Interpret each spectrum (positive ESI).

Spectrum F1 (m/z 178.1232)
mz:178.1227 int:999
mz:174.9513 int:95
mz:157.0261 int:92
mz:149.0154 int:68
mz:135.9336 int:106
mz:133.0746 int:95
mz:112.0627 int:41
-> Ion formula probably C11H16NO+. A better scan would help confirm this. Retention 540 s.

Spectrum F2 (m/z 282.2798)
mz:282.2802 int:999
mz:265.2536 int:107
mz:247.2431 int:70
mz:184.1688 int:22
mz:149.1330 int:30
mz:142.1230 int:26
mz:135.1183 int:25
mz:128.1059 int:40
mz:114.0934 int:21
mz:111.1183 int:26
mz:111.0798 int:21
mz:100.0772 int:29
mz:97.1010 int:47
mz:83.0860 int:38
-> Composition C18H36NO+; not identified further. Retention 618 s.

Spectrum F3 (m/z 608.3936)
mz:608.3927 int:632 C30H59NO9P+ precursor
mz:185.0770 int:43
mz:184.0745 int:999 C12H10NO+
mz:125.0004 int:94 C2H6O4P+
-> Ion formula probably C30H59NO9P+. A better scan would help confirm this. Retention 547 s.

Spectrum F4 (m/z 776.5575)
mz:776.5629 int:218 C45H79NO7P+ precursor
mz:774.5520 int:167
mz:773.5945 int:190
mz:772.5910 int:171
mz:635.5406 int:43 C43H71O3+
mz:392.2892 int:92 C20H43NO4P+
mz:386.2764 int:60
mz:385.2748 int:195
mz:185.0787 int:46
mz:184.0743 int:999 C12H10NO+
mz:124.9979 int:50
-> Ion C45H79NO7P+, likely [M+H]+ of C45H78NO7P; structure open. Likely class: Glycerophospholipids. Retention 626 s.

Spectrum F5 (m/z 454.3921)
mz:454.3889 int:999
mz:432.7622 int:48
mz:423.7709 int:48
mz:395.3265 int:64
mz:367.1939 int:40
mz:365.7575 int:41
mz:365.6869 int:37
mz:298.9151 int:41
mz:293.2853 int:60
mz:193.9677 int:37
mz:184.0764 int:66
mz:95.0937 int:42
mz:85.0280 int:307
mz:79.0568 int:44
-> Ion formula probably C27H52NO4+. A better scan would help confirm this. Retention 587 s.

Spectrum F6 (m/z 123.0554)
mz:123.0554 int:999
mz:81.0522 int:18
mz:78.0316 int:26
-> Ion formula probably C6H7N2O+. A better scan would help confirm this. Retention 652 s.

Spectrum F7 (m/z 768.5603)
mz:766.5693 int:225
mz:708.5099 int:47 C39H71N3O6P+
mz:707.5048 int:63 C40H72N2O6P+
mz:628.5439 int:93
mz:627.5328 int:213
mz:624.5071 int:42
mz:341.3056 int:74
mz:185.0760 int:86
mz:184.0741 int:999 C12H10NO+
mz:146.9827 int:43
mz:125.0018 int:44
-> Tentatively the lipid SM 37:6;O3 (C42H75N2O7P, [M+NH4]+). A better scan would help confirm this. Retention 627 s.

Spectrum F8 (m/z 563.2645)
mz:563.2659 int:999 C34H35N4O4+ precursor
mz:505.2595 int:41 C32H33N4O2+
mz:504.2529 int:87
mz:503.2460 int:13 C32H31N4O2+
mz:490.2413 int:26
mz:489.2387 int:12
mz:446.2321 int:11 C28H32NO4+
mz:445.2408 int:39 C32H31NO+•
mz:432.2245 int:17 C26H30N3O3+
mz:431.2215 int:21 C29H27N4+
mz:430.2198 int:24
mz:421.3698 int:11
mz:415.1876 int:15
mz:367.2002 int:11 C22H27N2O3+
-> Ion formula probably C34H35N4O4+. Retention 613 s.

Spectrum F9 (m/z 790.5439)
mz:790.5330 int:342 C45H77NO8P+ precursor
mz:788.6602 int:68
mz:787.6026 int:148
mz:786.5958 int:93
mz:653.5573 int:78
mz:653.5324 int:61
mz:651.5238 int:58
mz:650.5258 int:144 C39H73NO4P+
mz:649.5154 int:290
mz:605.5566 int:132
mz:603.5361 int:102
mz:185.0748 int:57
mz:184.0745 int:999 C12H10NO+
mz:164.0132 int:67
-> Ion C45H77NO8P+, likely [M+H]+ of C45H76NO8P; structure open. Retention 541 s.

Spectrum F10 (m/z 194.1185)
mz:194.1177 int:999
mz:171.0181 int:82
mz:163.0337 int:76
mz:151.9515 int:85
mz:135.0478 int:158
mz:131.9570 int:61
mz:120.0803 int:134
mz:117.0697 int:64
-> Composition C11H16NO2+; not identified further. A better scan would help confirm this. Retention 541 s.

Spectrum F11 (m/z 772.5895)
mz:772.5941 int:186
mz:770.6077 int:99
mz:769.5867 int:81
mz:768.5624 int:47
mz:629.5451 int:43 C41H73O4+
mz:628.5394 int:74 C37H75NO4P+
mz:627.5318 int:82 C41H71O4+
mz:385.2702 int:63
mz:185.0797 int:62
mz:184.0737 int:999
mz:125.0000 int:41 C2H6O4P+
-> Ion C43H83NO8P+, likely [M+H]+ of C43H82NO8P; structure open. Retention 627 s.

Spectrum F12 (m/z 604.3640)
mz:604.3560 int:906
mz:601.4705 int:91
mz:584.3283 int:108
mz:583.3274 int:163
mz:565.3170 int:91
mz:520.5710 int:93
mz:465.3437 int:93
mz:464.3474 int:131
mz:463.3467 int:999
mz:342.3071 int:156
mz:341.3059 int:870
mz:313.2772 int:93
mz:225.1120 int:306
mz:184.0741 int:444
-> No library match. Candidate ion formulas, none certain: C30H55NO9P+ (score 0.39, explains 71%). Mass differences fit C2H8NO4P to 463.3467. Retention 560 s.

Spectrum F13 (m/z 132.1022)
mz:132.1036 int:496
mz:120.9651 int:42
mz:112.0204 int:40
mz:111.0207 int:55
mz:86.0966 int:999 C5H12N+
-> Tentatively Leucine, CC(C)CC(N)C(=O)O or a related isomer (C6H13NO2, [M+H]+). Likely class: Carboxylic acids and derivatives. Retention 643 s.
Structure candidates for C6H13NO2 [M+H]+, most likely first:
- Leucine, CC(C)CC(N)C(=O)O 0.63
- Isoleucine, CCC(C)C(N)C(=O)O 0.06
- not listed 0.31

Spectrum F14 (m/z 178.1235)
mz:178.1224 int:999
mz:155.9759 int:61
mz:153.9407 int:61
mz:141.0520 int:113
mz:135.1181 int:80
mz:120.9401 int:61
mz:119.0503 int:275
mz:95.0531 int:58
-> Ion formula probably C11H16NO+. A better scan would help confirm this. Retention 561 s.

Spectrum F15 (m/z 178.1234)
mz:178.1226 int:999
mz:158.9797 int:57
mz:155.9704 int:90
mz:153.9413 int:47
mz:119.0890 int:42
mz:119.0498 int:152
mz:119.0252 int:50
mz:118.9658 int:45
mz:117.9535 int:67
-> Composition C11H16NO+; not identified further. A better scan would help confirm this. Retention 550 s.

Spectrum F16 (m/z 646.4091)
mz:646.4101 int:680
mz:644.4066 int:110
mz:643.3864 int:124
mz:507.3935 int:102 C31H56O3P+
mz:506.3940 int:275 C27H57NO5P+
mz:505.3837 int:999 C31H53O5+
mz:484.7733 int:135
mz:395.3167 int:248 C24H43O4+
mz:341.3039 int:405 C21H41O3+
mz:239.1263 int:132 C13H19O4+
mz:184.0708 int:129
mz:165.0909 int:179 C10H13O2+
mz:123.0623 int:102
mz:86.0621 int:96
-> Composition C33H61NO9P+; not identified further. Likely class: Glycerophospholipids. A better scan would help confirm this. Retention 617 s.

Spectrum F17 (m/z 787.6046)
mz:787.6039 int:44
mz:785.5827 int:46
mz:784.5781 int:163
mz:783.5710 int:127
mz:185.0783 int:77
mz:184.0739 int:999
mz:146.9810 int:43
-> Composition C44H85NO8P+; not identified further. The selected precursor is its M+1 isotope peak. Retention 661 s.

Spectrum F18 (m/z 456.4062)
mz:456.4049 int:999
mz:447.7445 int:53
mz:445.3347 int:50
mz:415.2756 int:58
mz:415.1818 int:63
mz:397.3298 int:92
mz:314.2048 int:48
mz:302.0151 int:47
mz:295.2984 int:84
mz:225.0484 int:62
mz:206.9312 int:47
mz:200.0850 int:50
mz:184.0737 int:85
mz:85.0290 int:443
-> Ion formula probably C27H54NO4+. Retention 628 s.

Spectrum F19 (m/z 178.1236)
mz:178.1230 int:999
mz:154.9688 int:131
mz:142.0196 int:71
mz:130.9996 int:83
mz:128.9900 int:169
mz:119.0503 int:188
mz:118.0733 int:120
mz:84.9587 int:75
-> Composition C11H16NO+; not identified further. A better scan would help confirm this. Retention 568 s.

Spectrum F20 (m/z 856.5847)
mz:856.5807 int:560 C50H83NO8P+ precursor
mz:854.5594 int:105
mz:853.5562 int:101
mz:852.5327 int:54
mz:836.5176 int:57
mz:798.5070 int:46 C46H73NO8P+
mz:797.5161 int:153
mz:674.5225 int:74
mz:673.5133 int:193
mz:671.4936 int:50 C38H72O7P+
mz:185.0696 int:65
mz:184.0737 int:999
mz:146.9821 int:160
mz:124.9999 int:84 C2H6O4P+
-> Ion C50H83NO8P+, likely [M+H]+ of C50H82NO8P; structure open. Retention 611 s.

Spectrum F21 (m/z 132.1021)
mz:132.1028 int:999 C6H14NO2+ precursor
mz:111.0168 int:58
mz:108.9581 int:66
mz:101.0132 int:52
mz:92.9065 int:48
mz:91.9658 int:46
mz:87.0993 int:84
mz:86.0961 int:963 C5H12N+
-> Tentatively Leucine, CC(C)CC(N)C(=O)O or a related isomer (C6H13NO2, [M+H]+). A better scan would help confirm this. Retention 543 s.
Structure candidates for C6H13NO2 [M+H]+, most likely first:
- Leucine, CC(C)CC(N)C(=O)O 0.66
- Isoleucine, CCC(C)C(N)C(=O)O 0.04
- not listed 0.30

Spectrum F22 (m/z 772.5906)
mz:772.5867 int:229 C43H83NO8P+ precursor
mz:770.5983 int:184
mz:769.5761 int:85
mz:768.5708 int:56
mz:628.5369 int:64 C37H75NO4P+
mz:627.5316 int:100 C41H71O4+
mz:385.2793 int:62
mz:185.0780 int:78
mz:184.0729 int:999 C5H15NO4P+
mz:125.0017 int:48
-> Ion formula probably C43H83NO8P+. Retention 631 s.

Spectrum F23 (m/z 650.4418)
mz:650.4398 int:582 C33H65NO9P+ precursor
mz:185.0781 int:64
mz:184.0733 int:999 C5H15NO4P+
-> Ion C33H65NO9P+, likely [M+H]+ of C33H64NO9P; structure open. Retention 579 s.

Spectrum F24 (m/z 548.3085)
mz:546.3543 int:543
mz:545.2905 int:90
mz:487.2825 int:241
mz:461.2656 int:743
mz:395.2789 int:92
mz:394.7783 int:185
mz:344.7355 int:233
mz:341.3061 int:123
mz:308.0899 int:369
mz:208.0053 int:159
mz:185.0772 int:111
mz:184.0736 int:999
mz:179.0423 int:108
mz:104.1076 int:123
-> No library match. No confident formula. Retention 559 s.

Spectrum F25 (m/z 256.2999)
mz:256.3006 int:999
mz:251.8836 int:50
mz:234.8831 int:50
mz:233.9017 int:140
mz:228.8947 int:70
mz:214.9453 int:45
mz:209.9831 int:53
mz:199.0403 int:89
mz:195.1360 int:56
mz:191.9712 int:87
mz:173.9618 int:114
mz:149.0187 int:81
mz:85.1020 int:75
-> Ion formula probably C17H38N+. A better scan would help confirm this. Retention 541 s.

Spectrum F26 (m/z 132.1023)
mz:132.1020 int:999 C6H14NO2+ precursor
mz:120.0230 int:42
mz:115.9627 int:54
mz:111.0206 int:54
mz:101.0099 int:47
mz:87.0990 int:46
mz:86.0963 int:830 C5H12N+
mz:84.9939 int:61
-> Ion C6H14NO2+, likely [M+H]+ of C6H13NO2; structure open. A better scan would help confirm this. Retention 655 s.
Structure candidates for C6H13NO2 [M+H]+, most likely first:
- Leucine, CC(C)CC(N)C(=O)O 0.16
- Isoleucine, CCC(C)C(N)C(=O)O 0.03
- not listed 0.81

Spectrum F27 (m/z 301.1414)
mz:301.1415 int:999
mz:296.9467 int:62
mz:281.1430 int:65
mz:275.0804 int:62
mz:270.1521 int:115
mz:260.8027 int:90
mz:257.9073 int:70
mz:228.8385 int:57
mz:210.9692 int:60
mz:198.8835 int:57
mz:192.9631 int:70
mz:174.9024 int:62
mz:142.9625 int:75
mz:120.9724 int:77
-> Composition C16H22NaO4+; not identified further. This ion alone may not settle the call. Retention 543 s.

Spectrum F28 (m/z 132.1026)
mz:132.1015 int:899 C6H14NO2+ precursor
mz:121.9643 int:52
mz:89.0118 int:62
mz:87.0996 int:58
mz:87.0441 int:44 C4H7O2+
mz:86.0968 int:999 C5H12N+
-> Tentatively Leucine, CC(C)CC(N)C(=O)O or a related isomer (C6H13NO2, [M+H]+). Likely class: Carboxylic acids and derivatives. Retention 605 s.
Structure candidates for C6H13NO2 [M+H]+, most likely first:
- Leucine, CC(C)CC(N)C(=O)O 0.63
- Isoleucine, CCC(C)C(N)C(=O)O 0.06
- not listed 0.31

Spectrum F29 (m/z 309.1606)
mz:309.1598 int:999 C19H21N2O2+ precursor
mz:292.1342 int:57 C19H18NO2+
mz:252.0954 int:53
mz:251.0810 int:133 C15H11N2O2+
mz:249.0772 int:41
mz:240.0762 int:57
mz:239.0809 int:410 C14H11N2O2+
mz:238.0730 int:578 C14H10N2O2+•
mz:225.0747 int:28
mz:213.0541 int:34
mz:209.0704 int:33 C13H9N2O+
mz:196.0782 int:30
mz:180.0808 int:28 C13H10N+
mz:135.0439 int:28 C8H7O2+
-> Ion C19H21N2O2+, likely [M+H]+ of C19H20N2O2; structure open. Retention 540 s.

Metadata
Acquired on: maXis
Run type: pooled QC
Project: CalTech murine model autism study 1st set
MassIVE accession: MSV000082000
